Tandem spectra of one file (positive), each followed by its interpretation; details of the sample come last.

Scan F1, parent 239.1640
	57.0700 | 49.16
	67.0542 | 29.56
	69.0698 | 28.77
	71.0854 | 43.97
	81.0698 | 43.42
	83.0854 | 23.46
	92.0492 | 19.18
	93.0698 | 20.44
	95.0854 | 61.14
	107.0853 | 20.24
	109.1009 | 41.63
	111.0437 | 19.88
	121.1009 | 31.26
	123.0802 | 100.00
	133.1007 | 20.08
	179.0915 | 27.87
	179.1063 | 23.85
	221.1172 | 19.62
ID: Formula candidates: C14H23O3+ (87% of fragment height). If right, neutral C14H22O3, [M+H]+. Under C14H23O3+: fragments: 95.0854 C7H11+, 81.0698 C6H9+, 71.0854 C5H11+, 57.0700 C4H9+. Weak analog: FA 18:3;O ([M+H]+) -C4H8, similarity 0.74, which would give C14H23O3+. The spectrum may be mixed. It comes off at 14.9 min. CE 32.

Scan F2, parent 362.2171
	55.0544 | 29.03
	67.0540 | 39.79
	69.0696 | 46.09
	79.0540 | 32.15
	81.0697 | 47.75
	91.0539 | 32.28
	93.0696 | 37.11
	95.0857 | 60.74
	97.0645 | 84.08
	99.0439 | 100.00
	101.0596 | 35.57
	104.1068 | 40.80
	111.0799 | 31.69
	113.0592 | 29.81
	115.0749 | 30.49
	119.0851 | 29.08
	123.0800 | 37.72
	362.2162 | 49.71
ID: Best ion formula, uncertain: C17H32NO7+. The call may need more than this one scan. Confidence 0.56. The spectrum may be mixed. It comes off at 14.9 min. CE 32.

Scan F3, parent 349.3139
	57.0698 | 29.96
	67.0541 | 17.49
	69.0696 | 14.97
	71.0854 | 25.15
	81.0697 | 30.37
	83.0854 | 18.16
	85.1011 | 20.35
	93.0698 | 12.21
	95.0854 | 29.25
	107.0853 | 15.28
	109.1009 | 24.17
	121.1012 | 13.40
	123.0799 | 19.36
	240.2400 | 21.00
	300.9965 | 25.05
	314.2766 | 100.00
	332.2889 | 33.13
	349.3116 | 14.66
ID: Precursor loses H2O + NH3 to 314.2766. Low-mass fragments fit 109.1009 C8H13+, 95.0854 C7H11+, 85.1011 C6H13+, 83.0854 C6H11+, 81.0697 C6H9+, 71.0854 C5H11+, 67.0541 C5H7+, 57.0698 C4H9+. The spectrum may be mixed. It comes off at 15.0 min. CE 32.

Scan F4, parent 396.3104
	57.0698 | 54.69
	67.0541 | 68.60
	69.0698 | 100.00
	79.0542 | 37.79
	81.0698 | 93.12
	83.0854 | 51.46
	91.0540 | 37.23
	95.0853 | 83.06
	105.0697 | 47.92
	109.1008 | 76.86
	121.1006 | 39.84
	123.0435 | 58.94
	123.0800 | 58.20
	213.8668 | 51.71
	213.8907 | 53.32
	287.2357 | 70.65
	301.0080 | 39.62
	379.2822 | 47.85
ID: Precursor loses NH3 to 379.2822. Main product ions: 287.2357 C20H31O+, 109.1008 C8H13+, 95.0853 C7H11+, 81.0698 C6H9+, 69.0698 C5H9+, 67.0541 C5H7+. Best ion formula, uncertain: C23H42NO4+. Confidence 0.87. It comes off at 15.0 min. CE 32.

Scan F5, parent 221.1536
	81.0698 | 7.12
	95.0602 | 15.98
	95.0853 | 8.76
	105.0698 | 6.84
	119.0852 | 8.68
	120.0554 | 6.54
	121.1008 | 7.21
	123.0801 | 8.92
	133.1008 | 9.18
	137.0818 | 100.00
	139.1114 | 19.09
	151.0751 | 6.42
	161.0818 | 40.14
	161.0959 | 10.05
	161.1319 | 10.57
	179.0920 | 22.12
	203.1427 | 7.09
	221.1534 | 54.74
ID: The ion is C14H21O2+. This ion alone may not settle the call. Much of the strong signal is not assigned to this ion. The spectrum may be mixed. It comes off at 15.0 min. CE 32.

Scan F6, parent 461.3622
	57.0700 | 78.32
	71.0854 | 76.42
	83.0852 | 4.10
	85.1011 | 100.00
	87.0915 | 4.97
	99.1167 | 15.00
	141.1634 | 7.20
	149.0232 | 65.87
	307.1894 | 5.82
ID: Assigned ions: 85.1011 C6H13+, 71.0854 C5H11+, 57.0700 C4H9+. Tentatively CC(C)CCCCCCCCOC(=O)c1ccccc1C(=O)OCCCCCCCC(C)C or a related isomer (C29H48O4, [M+H]+). Class: Benzene and substituted derivatives. Confidence 0.51. It comes off at 15.0 min. CE 32.
Structure candidates for C29H48O4 [M+H]+, most likely first: CC(C)CCCCCCCCOC(=O)c1ccccc1C(=O)OCCCCCCCC(C)C 8% | 1-O-decyl 2-O-undecyl benzene-1,2-dicarboxylate, CCCCCCCCCCCOC(=O)c1ccccc1C(=O)OCCCCCCCCCC 8% | CC(C)CCCCCCCCCCOC(=O)c1ccccc1C(=O)OCCCCCC(C)C 5% | 1-O-decyl 2-O-(9-methyldecyl) benzene-1,2-dicarboxylate, CCCCCCCCCCOC(=O)c1ccccc1C(=O)OCCCCCCCCC(C)C 4% | 2-O-(8-methylnonyl) 1-O-undecyl benzene-1,2-dicarboxylate, CCCCCCCCCCCOC(=O)c1ccccc1C(=O)OCCCCCCCC(C)C 3% | none of these 72%

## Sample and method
Source: Mus musculus
Mass spectrometer: Thermo Q Exactive HF hybrid Orbitrap
Medium: standard chow diet
Material: liver
Dataset: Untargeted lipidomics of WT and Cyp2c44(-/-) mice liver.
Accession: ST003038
